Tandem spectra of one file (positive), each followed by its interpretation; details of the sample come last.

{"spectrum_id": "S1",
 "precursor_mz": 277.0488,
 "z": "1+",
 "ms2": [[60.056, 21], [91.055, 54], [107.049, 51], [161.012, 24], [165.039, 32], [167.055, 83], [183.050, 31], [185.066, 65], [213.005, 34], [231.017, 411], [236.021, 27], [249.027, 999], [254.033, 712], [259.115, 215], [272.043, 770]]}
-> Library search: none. Formula: undetermined. Low-mass fragments fit 107.049 C7H7O+, 91.055 C7H7+. Eluted at 0.7 min.

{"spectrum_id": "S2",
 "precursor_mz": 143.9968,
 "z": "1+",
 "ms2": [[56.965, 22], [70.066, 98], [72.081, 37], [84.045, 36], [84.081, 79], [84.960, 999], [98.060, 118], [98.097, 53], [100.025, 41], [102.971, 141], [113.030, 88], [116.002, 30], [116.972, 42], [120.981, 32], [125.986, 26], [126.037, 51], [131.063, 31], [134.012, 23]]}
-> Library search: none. Formula: undetermined. Eluted at 2.4 min.

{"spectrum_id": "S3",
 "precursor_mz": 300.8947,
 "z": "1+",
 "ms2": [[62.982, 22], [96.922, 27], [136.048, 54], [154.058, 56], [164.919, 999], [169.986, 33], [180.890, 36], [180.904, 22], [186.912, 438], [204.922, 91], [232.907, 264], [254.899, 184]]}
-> Likely inorganic or metal-containing ion. (p = 0.80). Eluted at 0.3 min.

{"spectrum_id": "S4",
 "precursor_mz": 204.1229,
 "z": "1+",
 "ms2": [[60.045, 44, "C2H6NO+"], [60.081, 121, "C3H10N+"], [84.045, 205, "C4H6NO+"], [84.081, 65, "C5H10N+"], [85.029, 999, "C4H5O2+"], [96.045, 39], [98.060, 34], [105.070, 28], [126.055, 199, "C6H8NO2+"], [138.055, 175, "C7H8NO2+"], [144.065, 51, "C6H10NO3+"], [144.102, 24], [145.050, 93, "C6H9O4+"], [168.065, 22], [181.016, 48], [204.122, 280, "C9H18NO4+ precursor"]]}
-> Tentatively Acetylcarnitine, CC(=O)OC(CC(=O)O)C[N+](C)(C)C or a related isomer (C9H18NO4, [M]+). (p = 0.58). Eluted at 1.9 min.
Structure candidates for C9H18NO4 [M+H]+, most likely first: Acetylcarnitine, CC(=O)OC(CC(=O)O)C[N+](C)(C)C 30% | other 70%

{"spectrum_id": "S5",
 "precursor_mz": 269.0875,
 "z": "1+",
 "ms2": [[55.055, 22], [57.071, 32], [67.055, 25], [69.070, 29], [71.086, 21], [81.070, 33], [93.070, 22], [95.086, 39], [136.062, 24], [137.046, 999, "C5H5N4O+"], [246.035, 42], [251.200, 41], [264.044, 122]]}
-> [M+H]+ of C10H12N4O5, probably Inosine, O=c1nc[nH]c2c1ncn2C1OC(CO)C(O)C1O. (p = 0.70). Eluted at 1.6 min.
Structure candidates for C10H12N4O5 [M+H]+, most likely first: Inosine, O=c1nc[nH]c2c1ncn2C1OC(CO)C(O)C1O 70% | Allopurinol riboside, OCC1OC(n2ncc3c(O)ncnc32)C(O)C1O 6% | other 24%

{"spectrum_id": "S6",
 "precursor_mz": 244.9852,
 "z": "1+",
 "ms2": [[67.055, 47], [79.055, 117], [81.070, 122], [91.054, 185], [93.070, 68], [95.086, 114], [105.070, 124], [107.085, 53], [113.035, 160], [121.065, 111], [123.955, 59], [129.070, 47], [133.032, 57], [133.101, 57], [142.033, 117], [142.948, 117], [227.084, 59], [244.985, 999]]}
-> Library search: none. Formula: undetermined. Eluted at 0.8 min.

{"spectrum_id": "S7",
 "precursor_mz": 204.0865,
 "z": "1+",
 "ms2": [[60.045, 89, "C2H6NO+"], [60.081, 109, "C3H10N+"], [84.045, 389, "C4H6NO+"], [84.081, 88, "C5H10N+"], [85.029, 999, "C4H5O2+"], [96.045, 80, "C5H6NO+"], [98.060, 54, "C5H8NO+"], [105.070, 78], [126.055, 362, "C6H8NO2+"], [130.086, 49, "C6H12NO2+"], [138.055, 417, "C7H8NO2+"], [144.065, 137, "C6H10NO3+"], [144.102, 41], [145.049, 116, "C6H9O4+"], [168.065, 53, "C8H10NO3+"], [181.016, 81], [186.076, 21], [204.086, 54, "C8H14NO5+ precursor"]]}
-> Tentatively N-acetylglucosamine, CC(=O)NC1C(O)OC(CO)C(O)C1O (C8H15NO6, [M+H-H2O]+). (p = 0.57). Eluted at 1.7 min.
Structure candidates, most likely first: N-acetylglucosamine, CC(=O)NC1C(O)OC(CO)C(O)C1O as [M+H-H2O]+ 57% | N-Acetyl-glucopyranosylamine, CC(=O)NC1OC(CO)C(O)C(O)C1O as [M+H-H2O]+ 9% | CC1=NC2C(O1)OC(CO)C(O)C2O as [M+H]+ 3% | other 31%

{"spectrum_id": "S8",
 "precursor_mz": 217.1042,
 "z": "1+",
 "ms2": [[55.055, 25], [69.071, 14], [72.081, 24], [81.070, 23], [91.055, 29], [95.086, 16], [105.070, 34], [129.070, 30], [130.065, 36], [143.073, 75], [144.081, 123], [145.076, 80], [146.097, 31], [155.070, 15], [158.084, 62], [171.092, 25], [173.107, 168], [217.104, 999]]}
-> Ion formula probably C8H18NaO5+. Eluted at 1.0 min.

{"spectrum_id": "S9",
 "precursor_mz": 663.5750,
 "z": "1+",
 "ms2": [[55.055, 33], [57.071, 57, "C4H9+"], [67.055, 30], [69.070, 60, "C5H9+"], [71.086, 43, "C5H11+"], [83.086, 37], [89.060, 999], [97.101, 30], [130.086, 40], [133.086, 574], [151.096, 45, "C6H15O4+"], [177.112, 208], [184.073, 52], [195.122, 42, "C8H19O5+"], [239.148, 79, "C10H23O6+"], [283.174, 92], [327.077, 36], [327.200, 240]]}
-> Ion formula probably C38H79O8+. (p = 0.77). Eluted at 4.1 min.

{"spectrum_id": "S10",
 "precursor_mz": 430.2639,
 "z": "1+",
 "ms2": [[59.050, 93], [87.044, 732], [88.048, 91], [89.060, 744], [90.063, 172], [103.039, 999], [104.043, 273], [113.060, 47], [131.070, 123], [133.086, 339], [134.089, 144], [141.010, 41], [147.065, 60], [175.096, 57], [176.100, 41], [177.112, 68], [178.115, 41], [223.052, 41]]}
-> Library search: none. Ranked ion formulas (unconfirmed): C18H40NO10+ (score 0.47, explains 66%). Low-mass fragments fit 103.039 C4H7O3+, 89.060 C4H9O2+, 87.044 C4H7O2+, 59.050 C3H7O+. Eluted at 2.2 min.

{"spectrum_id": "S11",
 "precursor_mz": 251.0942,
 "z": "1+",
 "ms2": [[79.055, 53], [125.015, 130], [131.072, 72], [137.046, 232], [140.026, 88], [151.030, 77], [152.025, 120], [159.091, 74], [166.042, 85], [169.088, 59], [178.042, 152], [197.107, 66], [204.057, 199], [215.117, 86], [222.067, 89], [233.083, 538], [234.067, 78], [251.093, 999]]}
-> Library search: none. Formula: undetermined. Neutral losses: H2O to 233.083. Low-mass fragments fit 79.055 C6H7+. Eluted at 1.8 min.

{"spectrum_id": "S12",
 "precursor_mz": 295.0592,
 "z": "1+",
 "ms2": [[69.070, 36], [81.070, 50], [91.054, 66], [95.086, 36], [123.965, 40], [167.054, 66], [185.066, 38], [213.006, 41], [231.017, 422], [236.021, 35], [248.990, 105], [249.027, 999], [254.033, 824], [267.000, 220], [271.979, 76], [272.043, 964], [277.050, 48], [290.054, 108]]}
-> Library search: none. Formula: undetermined. Low-mass fragments fit 91.054 C7H7+, 81.070 C6H9+. Eluted at 0.7 min.

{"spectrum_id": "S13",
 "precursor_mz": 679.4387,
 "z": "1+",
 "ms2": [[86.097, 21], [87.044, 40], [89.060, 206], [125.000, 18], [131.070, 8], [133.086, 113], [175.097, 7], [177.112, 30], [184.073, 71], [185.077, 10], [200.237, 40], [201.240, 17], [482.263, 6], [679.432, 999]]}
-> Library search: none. Formula: undetermined. Low-mass fragments fit 89.060 C4H9O2+, 87.044 C4H7O2+, 86.097 C5H12N+. Eluted at 3.2 min.

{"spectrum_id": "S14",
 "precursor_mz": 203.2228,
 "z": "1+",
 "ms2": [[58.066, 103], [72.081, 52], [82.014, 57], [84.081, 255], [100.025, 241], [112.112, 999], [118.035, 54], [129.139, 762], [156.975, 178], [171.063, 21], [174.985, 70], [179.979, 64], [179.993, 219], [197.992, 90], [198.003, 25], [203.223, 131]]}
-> Ion formula probably C10H27N4+. The call may need more than this one scan. Much of the strong signal is not assigned to this ion. Eluted at 0.6 min.

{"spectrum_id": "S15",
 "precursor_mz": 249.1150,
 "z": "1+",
 "ms2": [[67.055, 18, "C5H7+"], [96.081, 45, "C6H10N+"], [125.015, 73, "C7H6Cl+"], [152.026, 211, "C8H7ClN+"], [153.069, 16], [154.042, 18, "C8H9ClN+"], [154.078, 25], [163.030, 65, "C10H8Cl+"], [171.104, 21], [184.112, 18, "C13H14N+"], [189.046, 25, "C12H10Cl+"], [206.073, 53, "C12H13ClN+"], [208.089, 38, "C12H15ClN+"], [218.072, 25, "C13H13ClN+"], [220.088, 395, "C13H15ClN+"], [221.065, 22], [221.096, 18], [249.115, 999, "C14H18ClN2+ precursor"]]}
-> Ion formula probably C14H18ClN2+. (p = 0.57). Eluted at 2.4 min.
Structure candidates for C14H17ClN2 [M+H]+, most likely first: Cc1c2n(c3ccc(Cl)cc13)CN(C)C(C)C2 7% | Cc1c(Cl)ccc2c3c(n(C)c12)CNC(C)C3 5% | other 88%

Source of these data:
Organism or sample type: Mus musculus
MS platform: q-exactive plus
Study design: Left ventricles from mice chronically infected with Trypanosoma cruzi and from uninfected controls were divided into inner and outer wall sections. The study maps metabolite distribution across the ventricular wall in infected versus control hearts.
Sample: health: healthy control; treatment: uninfected control; material: left ventricle, inner wall
Dataset: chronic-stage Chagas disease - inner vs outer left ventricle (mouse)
Tags: Chagas disease, chronic-stage, mouse model, chemical cartography, left ventricle, spatial mapping
Repository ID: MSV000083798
